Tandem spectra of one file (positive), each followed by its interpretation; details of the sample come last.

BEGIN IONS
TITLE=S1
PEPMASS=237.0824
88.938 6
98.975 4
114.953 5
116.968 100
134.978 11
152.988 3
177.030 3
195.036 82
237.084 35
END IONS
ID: Reads as calcium adduct ion (CaC8H21O3S+). It comes off at 5.1 min.

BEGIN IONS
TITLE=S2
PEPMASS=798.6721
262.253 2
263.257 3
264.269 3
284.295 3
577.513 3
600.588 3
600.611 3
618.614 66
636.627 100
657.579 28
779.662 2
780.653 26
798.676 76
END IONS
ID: Likely the lipid HexCer 41:1;O2 (C47H91NO8, [M+H]+). It comes off at 7.9 min.
Peaks: 618.614: C41H80NO2+; 636.627: C41H82NO3+; 798.676: C47H92NO8+ (precursor)

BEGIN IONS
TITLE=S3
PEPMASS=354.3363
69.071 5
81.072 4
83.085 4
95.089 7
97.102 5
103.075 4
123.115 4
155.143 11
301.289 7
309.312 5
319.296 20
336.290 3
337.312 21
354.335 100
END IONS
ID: Composition C22H44NO2+; not identified further. This scan alone may not settle the call. It comes off at 2.6 min.

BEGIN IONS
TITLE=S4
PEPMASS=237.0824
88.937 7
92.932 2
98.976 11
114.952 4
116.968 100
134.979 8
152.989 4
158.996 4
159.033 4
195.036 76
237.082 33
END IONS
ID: Reads as calcium adduct ion (CaC8H21O3S+). It comes off at 3.4 min.

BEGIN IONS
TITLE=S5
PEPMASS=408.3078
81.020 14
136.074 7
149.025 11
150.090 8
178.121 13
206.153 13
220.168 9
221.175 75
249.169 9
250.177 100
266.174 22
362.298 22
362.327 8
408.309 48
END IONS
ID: Ion formula probably C22H43NNaO4+. Another ion of the same compound would help confirm this. It comes off at 3.3 min.
Peaks: 136.074: C6H11NNaO+; 150.090: C7H13NNaO+; 178.121: C9H17NNaO+; 221.175: C11H25O4+; 250.177: C13H25NNaO2+; 266.174: C13H25NNaO3+; 408.309: C22H43NNaO4+ (precursor)

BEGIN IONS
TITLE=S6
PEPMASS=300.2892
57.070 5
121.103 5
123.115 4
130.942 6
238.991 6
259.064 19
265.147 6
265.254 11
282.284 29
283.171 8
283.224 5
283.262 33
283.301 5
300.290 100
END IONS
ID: Composition C18H38NO2+; not identified further. It comes off at 2.5 min.

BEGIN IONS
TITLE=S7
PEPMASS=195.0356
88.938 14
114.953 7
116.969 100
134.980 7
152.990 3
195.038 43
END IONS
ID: Reads as inorganic or metal-containing ion. It comes off at 2.9 min.

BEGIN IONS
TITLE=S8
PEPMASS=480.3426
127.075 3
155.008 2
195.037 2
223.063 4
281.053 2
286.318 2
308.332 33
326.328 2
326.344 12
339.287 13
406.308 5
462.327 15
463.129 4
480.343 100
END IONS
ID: A weak lead: LPC O-16:1, C24H50NO6P, [M+H]+. It comes off at 3.4 min.
Peaks: 127.075: C7H11O2+; 308.332: C21H42N+; 326.344: C21H44NO+; 339.287: C21H39O3+; 406.308: C21H45NO4P+ (C3H6O2 lost); 480.343: C24H51NO6P+ (precursor)

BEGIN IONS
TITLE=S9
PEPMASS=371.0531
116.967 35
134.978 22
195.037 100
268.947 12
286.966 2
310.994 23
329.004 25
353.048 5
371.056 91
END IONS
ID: Reads as metal adduct ion. This scan alone may not settle the call. It comes off at 9.5 min.

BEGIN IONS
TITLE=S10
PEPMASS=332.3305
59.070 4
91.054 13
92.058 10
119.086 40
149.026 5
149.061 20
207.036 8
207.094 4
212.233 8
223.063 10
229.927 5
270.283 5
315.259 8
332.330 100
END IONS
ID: Tentatively dodecyl-[(4-ethylphenyl)methyl]-dimethylazanium, CCCCCCCCCCCC[N+](C)(C)Cc1ccc(CC)cc1 or a related isomer (C23H42N, [M]+). It comes off at 1.1 min.

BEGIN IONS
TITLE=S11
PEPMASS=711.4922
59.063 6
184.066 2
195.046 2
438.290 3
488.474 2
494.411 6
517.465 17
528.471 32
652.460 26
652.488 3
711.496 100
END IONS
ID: Ion formula probably C42H67N2O7+. Another ion of the same compound would help confirm this. It comes off at 5.5 min.
Peaks: 652.460: C40H62NO6+ (C2H5NO lost); 711.496: C42H67N2O7+ (precursor)

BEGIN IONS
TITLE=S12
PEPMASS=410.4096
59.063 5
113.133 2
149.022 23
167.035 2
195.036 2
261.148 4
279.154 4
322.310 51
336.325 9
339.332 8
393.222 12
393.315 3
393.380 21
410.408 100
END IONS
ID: Ion C25H52N3O+, likely [M+H]+ of C25H51N3O; structure open. It comes off at 5.0 min.

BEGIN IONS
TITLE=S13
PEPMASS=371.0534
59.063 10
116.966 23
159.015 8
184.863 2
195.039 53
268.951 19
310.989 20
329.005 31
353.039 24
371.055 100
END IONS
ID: Reads as metal adduct ion. It comes off at 3.2 min.

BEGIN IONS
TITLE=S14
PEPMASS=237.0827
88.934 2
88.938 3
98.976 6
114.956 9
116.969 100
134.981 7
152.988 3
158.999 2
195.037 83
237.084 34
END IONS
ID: Reads as calcium adduct ion (CaC8H21O3S+). It comes off at 8.8 min.

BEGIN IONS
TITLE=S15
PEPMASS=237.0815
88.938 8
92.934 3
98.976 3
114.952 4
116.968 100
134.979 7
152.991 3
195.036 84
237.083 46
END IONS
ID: Reads as calcium adduct ion (CaC8H21O3S+). It comes off at 9.1 min.

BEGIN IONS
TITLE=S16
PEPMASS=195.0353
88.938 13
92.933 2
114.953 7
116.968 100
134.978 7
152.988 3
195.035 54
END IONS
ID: Reads as inorganic or metal-containing ion. It comes off at 1.2 min.

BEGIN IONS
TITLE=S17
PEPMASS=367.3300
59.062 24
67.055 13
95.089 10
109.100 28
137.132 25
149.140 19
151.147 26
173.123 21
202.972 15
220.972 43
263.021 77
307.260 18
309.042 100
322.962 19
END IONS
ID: By mass alone: 149.140 C5H17N4O+, 67.055 C5H7+. Formula: undetermined. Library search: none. It comes off at 3.9 min.

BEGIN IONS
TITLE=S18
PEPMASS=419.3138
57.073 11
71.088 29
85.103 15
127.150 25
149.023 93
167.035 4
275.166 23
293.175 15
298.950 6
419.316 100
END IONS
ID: Likely Diisononyl phthalate, CC(C)CCCCCCOC(=O)c1ccccc1C(=O)OCCCCCCC(C)C or a close isomer (C26H42O4, [M+H]+). Likely class: Benzene and substituted derivatives. It comes off at 4.8 min.
Peaks: 85.103: C6H13+; 127.150: C9H19+; 149.023: C8H5O3+; 167.035: C8H7O4+; 275.166: C17H23O3+; 293.175: C17H25O4+; 419.316: C26H43O4+ (precursor)
Possible structures for C26H42O4 [M+H]+ (probability): Diisononyl phthalate, CC(C)CCCCCCOC(=O)c1ccccc1C(=O)OCCCCCCC(C)C, p=76%; Bis(3,5,5-trimethylhexyl) phthalate, CC(CCOC(=O)c1ccccc1C(=O)OCCC(C)CC(C)(C)C)CC(C)(C)C, p=8%; other, p=16%

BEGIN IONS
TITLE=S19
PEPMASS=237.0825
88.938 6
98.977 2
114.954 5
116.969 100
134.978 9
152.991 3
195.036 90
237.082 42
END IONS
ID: Reads as calcium adduct ion (CaC8H21O3S+). It comes off at 9.5 min.

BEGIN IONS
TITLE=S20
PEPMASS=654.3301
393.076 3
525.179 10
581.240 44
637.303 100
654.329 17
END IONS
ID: Tentatively CC(C)(C)c1ccc(OP2(=O)OCC3(CO2)COP(=O)(Oc2ccc(C(C)(C)C)cc2C(C)(C)C)OC3)c(C(C)(C)C)c1 (C33H50O8P2, [M+NH4]+). It comes off at 2.8 min.
Peaks: 525.179: C25H35O8P2+; 581.240: C29H43O8P2+ (C4H11N lost); 637.303: C33H51O8P2+ (NH3 lost); 654.329: C33H54NO8P2+ (precursor)
Possible structures for C33H50O8P2 [M+NH4]+ (probability): CC(C)(C)c1ccc(OP2(=O)OCC3(CO2)COP(=O)(Oc2ccc(C(C)(C)C)cc2C(C)(C)C)OC3)c(C(C)(C)C)c1, p=51%; other, p=49%

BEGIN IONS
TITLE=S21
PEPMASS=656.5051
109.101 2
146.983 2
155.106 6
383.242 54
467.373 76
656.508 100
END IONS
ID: Ion formula probably C37H70NO8+. It comes off at 4.9 min.
Peaks: 155.106: C9H15O2+; 383.242: C21H35O6+; 467.373: C28H51O5+; 656.508: C37H70NO8+ (precursor)

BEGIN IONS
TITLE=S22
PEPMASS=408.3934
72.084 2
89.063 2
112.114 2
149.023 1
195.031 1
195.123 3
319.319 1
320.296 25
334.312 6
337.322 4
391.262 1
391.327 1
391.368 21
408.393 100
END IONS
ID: Likely the lipid FA 18:2 amide of spermidine (C25H49N3O, [M+H]+). It comes off at 2.4 min.
Peaks: 320.296: C21H38NO+ (C4H12N2 lost); 334.312: C22H40NO+ (C3H10N2 lost); 337.322: C21H41N2O+ (C4H9N lost); 391.368: C25H47N2O+ (NH3 lost); 408.393: C25H50N3O+ (precursor)

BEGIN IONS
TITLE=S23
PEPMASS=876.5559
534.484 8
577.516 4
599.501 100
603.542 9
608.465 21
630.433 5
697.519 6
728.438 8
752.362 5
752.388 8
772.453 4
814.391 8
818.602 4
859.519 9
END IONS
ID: Ion formula probably C45H83NO13P+. It comes off at 5.1 min.
Peaks: 608.465: C32H67NO7P+; 630.433: C30H65NO10P+; 697.519: C40H74O7P+; 728.438: C34H67NO13P+

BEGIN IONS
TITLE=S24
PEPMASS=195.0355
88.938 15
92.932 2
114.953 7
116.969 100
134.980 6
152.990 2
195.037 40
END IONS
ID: Reads as inorganic or metal-containing ion. It comes off at 9.3 min.

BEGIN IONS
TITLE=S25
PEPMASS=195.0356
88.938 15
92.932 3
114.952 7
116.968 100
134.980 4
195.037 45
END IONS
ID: Reads as inorganic or metal-containing ion. It comes off at 8.6 min.

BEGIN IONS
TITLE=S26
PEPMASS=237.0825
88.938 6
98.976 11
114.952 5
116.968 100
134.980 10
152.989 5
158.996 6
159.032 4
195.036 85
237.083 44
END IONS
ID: Reads as calcium adduct ion (CaC8H21O3S+). It comes off at 2.9 min.

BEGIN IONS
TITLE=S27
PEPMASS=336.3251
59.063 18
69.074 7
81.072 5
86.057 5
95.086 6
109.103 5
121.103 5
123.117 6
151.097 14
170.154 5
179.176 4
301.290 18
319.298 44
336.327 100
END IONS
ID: Ion C22H42NO+, likely [M+H]+ of C22H41NO; structure open. This scan alone may not settle the call. It comes off at 1.9 min.
Peaks: 95.086: C7H11+; 123.117: C9H15+; 170.154: C10H20NO+; 301.290: C22H37+ (H2O + NH3 lost); 319.298: C22H39O+ (NH3 lost); 336.327: C22H42NO+ (precursor)

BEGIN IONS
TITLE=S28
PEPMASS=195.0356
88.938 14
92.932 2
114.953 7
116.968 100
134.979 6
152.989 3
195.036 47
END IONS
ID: Reads as inorganic or metal-containing ion. It comes off at 3.1 min.

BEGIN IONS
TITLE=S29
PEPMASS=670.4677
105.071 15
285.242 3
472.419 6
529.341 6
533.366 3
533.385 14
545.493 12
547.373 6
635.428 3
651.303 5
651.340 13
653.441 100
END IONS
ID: Tentatively CCCCCCCCCCCCCCCCCC(=O)OCC(O)C1OC(c2ccc(C)cc2)OC2COC(c3ccc(C)cc3)OC21 or a related isomer (C40H60O7, [M+NH4]+). It comes off at 5.8 min.
Peaks: 105.071: C8H9+; 472.419: C31H54NO2+; 533.385: C32H53O6+; 653.441: C40H61O7+ (NH3 lost)
Possible structures for C40H60O7 [M+NH4]+ (probability): CCCCCCCCCCCCCCCCCC(=O)OCC(O)C1OC(c2ccc(C)cc2)OC2COC(c3ccc(C)cc3)OC21, p=57%; other, p=43%

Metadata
Source: Mus musculus
Sample: genotype: db/db diabetic; method: positive ion mode; material: Sciatic Nerve; health: diabetic
Study: Metabolomics Workbench ST000667 - GNPS - Diabetic Microvascular Plasma/Tissue Comparison
Keywords: Metabolomics Workbench, ST000667, MS analysis
